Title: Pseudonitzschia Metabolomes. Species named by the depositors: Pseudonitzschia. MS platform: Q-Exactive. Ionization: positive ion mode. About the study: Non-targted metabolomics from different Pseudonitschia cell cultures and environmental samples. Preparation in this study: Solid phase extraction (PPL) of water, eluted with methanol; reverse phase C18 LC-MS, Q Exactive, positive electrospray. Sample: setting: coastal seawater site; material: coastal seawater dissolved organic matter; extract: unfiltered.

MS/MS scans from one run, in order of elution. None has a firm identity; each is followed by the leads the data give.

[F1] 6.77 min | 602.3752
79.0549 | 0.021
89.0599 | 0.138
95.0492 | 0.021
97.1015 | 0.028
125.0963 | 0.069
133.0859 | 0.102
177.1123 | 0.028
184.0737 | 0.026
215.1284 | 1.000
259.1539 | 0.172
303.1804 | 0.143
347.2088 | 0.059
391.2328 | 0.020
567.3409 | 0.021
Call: Small ions: 133.0859 C6H13O3+, 125.0963 C8H13O+, 89.0599 C4H9O2+.

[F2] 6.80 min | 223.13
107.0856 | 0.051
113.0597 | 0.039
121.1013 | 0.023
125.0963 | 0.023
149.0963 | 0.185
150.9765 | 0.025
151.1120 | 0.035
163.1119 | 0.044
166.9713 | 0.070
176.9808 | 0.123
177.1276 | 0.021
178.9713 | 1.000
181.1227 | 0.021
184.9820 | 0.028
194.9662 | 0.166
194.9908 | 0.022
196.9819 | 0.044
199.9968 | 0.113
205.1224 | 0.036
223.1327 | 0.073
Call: Small ions: 149.0963 C10H13O+.

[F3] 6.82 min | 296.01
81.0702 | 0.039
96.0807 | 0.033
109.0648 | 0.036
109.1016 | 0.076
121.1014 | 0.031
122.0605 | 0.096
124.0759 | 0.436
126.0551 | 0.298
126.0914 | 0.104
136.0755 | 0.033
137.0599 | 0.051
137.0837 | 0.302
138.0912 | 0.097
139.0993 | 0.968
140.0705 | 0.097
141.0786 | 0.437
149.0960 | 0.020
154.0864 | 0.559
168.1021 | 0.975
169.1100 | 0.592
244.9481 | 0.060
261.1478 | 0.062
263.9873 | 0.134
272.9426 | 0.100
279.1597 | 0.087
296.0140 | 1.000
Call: No annotation.

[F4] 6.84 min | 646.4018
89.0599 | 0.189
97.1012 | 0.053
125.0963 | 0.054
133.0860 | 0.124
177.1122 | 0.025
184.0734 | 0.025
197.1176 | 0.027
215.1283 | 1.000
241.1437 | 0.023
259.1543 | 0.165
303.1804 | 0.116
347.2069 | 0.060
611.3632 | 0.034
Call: Small ions: 133.0860 C6H13O3+, 125.0963 C8H13O+, 97.1012 C7H13+, 89.0599 C4H9O2+.

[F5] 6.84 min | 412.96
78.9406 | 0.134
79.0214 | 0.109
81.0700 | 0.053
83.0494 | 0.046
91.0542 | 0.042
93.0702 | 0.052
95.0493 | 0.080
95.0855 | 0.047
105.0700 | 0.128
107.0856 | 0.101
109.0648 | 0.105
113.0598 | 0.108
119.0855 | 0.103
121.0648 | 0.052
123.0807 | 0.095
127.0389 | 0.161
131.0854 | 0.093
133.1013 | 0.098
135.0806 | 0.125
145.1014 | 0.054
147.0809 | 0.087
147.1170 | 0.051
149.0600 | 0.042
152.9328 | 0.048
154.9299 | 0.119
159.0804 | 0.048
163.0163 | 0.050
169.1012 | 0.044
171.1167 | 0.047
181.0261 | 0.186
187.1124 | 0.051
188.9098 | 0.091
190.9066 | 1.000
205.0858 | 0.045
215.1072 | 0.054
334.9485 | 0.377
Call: Small ions: 147.1170 C11H15+, 145.1014 C11H13+, 135.0806 C9H11O+, 133.1013 C10H13+, 131.0854 C10H11+, 127.0389 C6H7O3+, 123.0807 C8H11O+, 121.0648 C8H9O+, 119.0855 C9H11+, 113.0598 C6H9O2+, 109.0648 C7H9O+, 107.0856 C8H11+, 105.0700 C8H9+, 95.0493 C6H7O+, 93.0702 C7H9+, 81.0700 C6H9+.

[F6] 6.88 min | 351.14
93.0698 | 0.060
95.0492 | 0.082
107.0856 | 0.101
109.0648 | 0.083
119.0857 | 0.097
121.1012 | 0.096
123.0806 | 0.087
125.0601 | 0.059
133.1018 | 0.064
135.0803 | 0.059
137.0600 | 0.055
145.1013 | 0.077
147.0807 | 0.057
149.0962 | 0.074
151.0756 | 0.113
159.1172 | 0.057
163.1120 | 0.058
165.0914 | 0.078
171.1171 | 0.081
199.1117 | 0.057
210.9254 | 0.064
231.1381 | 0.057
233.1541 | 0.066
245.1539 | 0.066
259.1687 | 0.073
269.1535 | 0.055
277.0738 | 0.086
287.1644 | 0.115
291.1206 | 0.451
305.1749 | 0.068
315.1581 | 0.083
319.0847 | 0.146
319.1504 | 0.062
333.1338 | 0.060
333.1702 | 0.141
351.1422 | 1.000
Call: Small ions: 171.1171 C13H15+, 163.1120 C11H15O+, 159.1172 C12H15+, 149.0962 C10H13O+, 145.1013 C11H13+, 133.1018 C10H13+, 125.0601 C7H9O2+, 123.0806 C8H11O+, 121.1012 C9H13+, 119.0857 C9H11+, 109.0648 C7H9O+, 107.0856 C8H11+, 95.0492 C6H7O+, 93.0698 C7H9+.

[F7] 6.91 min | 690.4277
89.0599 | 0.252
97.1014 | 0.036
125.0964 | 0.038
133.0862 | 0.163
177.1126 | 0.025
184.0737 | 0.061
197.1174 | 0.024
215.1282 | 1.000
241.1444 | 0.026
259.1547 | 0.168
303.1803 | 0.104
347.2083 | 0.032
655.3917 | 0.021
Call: Small ions: 133.0862 C6H13O3+, 89.0599 C4H9O2+.

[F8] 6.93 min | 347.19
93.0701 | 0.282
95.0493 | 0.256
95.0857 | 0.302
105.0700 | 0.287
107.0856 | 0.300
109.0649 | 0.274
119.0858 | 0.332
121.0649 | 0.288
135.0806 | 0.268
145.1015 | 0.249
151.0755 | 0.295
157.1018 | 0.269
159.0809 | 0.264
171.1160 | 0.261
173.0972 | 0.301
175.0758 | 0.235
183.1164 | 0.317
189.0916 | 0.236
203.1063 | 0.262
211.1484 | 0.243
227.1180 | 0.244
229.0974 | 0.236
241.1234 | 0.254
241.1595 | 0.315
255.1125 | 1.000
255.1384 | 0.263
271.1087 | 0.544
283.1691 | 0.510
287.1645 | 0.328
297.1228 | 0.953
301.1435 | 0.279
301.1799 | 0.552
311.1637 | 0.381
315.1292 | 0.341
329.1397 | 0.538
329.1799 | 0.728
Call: Small ions: 157.1018 C12H13+, 145.1015 C11H13+, 135.0806 C9H11O+, 121.0649 C8H9O+, 119.0858 C9H11+, 109.0649 C7H9O+, 107.0856 C8H11+, 105.0700 C8H9+, 95.0857 C7H11+, 95.0493 C6H7O+, 93.0701 C7H9+.

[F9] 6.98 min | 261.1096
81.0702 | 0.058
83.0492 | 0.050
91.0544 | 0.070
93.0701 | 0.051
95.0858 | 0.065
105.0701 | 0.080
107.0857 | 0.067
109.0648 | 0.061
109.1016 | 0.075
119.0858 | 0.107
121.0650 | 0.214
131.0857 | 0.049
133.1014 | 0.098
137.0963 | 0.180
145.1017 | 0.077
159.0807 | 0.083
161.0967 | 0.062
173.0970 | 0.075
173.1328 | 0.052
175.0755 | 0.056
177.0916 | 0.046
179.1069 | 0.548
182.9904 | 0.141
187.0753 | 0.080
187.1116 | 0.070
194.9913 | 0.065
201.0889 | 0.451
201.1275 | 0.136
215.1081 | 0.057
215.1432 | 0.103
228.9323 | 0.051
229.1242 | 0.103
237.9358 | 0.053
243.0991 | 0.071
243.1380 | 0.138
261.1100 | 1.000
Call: Small ions: 145.1017 C11H13+, 137.0963 C9H13O+, 133.1014 C10H13+, 131.0857 C10H11+, 121.0650 C8H9O+, 119.0858 C9H11+, 109.1016 C8H13+, 109.0648 C7H9O+, 107.0857 C8H11+, 105.0701 C8H9+, 95.0858 C7H11+, 93.0701 C7H9+, 91.0544 C7H7+, 83.0492 C5H7O+, 81.0702 C6H9+.

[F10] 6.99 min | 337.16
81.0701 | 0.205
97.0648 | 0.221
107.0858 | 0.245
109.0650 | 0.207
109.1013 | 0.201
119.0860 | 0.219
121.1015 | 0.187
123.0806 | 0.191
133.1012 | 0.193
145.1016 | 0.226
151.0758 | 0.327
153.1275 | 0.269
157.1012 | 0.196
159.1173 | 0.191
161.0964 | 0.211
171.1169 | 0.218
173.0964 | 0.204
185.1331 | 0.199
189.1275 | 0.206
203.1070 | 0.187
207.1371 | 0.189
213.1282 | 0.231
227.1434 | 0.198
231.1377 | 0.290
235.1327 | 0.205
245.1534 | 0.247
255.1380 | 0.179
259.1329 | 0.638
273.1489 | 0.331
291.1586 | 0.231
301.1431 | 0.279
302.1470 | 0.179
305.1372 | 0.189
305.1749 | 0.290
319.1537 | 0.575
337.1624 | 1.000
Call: Likely calcium adduct ion: CaC13H31NO4S+.

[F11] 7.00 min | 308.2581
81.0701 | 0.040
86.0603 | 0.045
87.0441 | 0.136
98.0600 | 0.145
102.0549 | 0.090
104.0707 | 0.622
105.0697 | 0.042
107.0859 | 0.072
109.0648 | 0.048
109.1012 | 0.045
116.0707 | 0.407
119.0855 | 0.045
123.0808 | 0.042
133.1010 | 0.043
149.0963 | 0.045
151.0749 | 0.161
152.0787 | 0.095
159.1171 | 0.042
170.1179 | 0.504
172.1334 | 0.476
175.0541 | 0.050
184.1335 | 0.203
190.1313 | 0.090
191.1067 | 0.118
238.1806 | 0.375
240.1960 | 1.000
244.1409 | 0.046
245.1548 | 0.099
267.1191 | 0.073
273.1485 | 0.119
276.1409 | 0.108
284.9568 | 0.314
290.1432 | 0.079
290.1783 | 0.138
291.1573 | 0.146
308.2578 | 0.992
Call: Small ions: 172.1334 C9H18NO2+, 170.1179 C9H16NO2+, 116.0707 C5H10NO2+, 107.0859 C8H11+, 104.0707 C4H10NO2+, 102.0549 C4H8NO2+, 98.0600 C5H8NO+, 87.0441 C4H7O2+.

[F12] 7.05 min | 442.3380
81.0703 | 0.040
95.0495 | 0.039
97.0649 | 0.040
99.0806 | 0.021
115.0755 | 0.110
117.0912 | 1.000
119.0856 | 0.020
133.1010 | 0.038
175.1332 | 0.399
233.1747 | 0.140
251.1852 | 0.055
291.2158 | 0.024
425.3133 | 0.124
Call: Small ions: 117.0912 C6H13O2+, 115.0755 C6H11O2+.

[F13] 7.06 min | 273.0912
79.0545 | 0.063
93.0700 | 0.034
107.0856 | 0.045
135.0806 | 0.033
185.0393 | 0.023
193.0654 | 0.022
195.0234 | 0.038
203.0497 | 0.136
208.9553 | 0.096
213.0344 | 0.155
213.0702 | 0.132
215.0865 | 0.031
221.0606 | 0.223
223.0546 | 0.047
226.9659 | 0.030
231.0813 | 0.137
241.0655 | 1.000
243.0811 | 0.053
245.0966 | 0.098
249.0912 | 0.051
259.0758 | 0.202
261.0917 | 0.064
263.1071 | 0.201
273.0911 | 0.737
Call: Small ions: 79.0545 C6H7+.

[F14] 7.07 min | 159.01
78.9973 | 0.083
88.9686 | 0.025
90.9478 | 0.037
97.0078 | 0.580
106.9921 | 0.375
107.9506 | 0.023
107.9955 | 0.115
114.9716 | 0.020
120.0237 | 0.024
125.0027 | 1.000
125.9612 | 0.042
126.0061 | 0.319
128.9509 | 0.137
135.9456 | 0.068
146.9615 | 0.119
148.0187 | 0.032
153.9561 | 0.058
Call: Likely calcium adduct ion: CaC6H5N3+.

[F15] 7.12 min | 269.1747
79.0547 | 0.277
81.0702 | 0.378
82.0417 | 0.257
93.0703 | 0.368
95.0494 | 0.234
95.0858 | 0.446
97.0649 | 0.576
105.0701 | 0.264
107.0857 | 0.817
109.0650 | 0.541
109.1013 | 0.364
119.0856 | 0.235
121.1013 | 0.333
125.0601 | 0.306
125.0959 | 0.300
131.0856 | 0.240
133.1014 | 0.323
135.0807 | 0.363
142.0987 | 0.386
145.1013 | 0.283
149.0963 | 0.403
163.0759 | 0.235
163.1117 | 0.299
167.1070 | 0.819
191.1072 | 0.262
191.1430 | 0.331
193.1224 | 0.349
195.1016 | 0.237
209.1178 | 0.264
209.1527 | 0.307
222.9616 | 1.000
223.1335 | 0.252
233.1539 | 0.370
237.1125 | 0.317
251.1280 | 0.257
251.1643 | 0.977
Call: Small ions: 163.1117 C11H15O+, 149.0963 C10H13O+, 135.0807 C9H11O+, 133.1014 C10H13+, 125.0601 C7H9O2+, 121.1013 C9H13+, 119.0856 C9H11+, 109.1013 C8H13+, 109.0650 C7H9O+, 107.0857 C8H11+, 105.0701 C8H9+, 97.0649 C6H9O+, 95.0858 C7H11+, 95.0494 C6H7O+, 93.0703 C7H9+, 81.0702 C6H9+, 79.0547 C6H7+.

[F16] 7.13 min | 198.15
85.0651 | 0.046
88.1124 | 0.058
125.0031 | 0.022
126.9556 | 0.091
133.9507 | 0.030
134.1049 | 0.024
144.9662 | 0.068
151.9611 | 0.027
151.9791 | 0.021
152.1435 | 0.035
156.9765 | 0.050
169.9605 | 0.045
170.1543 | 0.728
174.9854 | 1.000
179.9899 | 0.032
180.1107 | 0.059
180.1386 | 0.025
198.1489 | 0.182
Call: Small ions: 170.1543 C10H20NO+, 88.1124 C5H14N+.
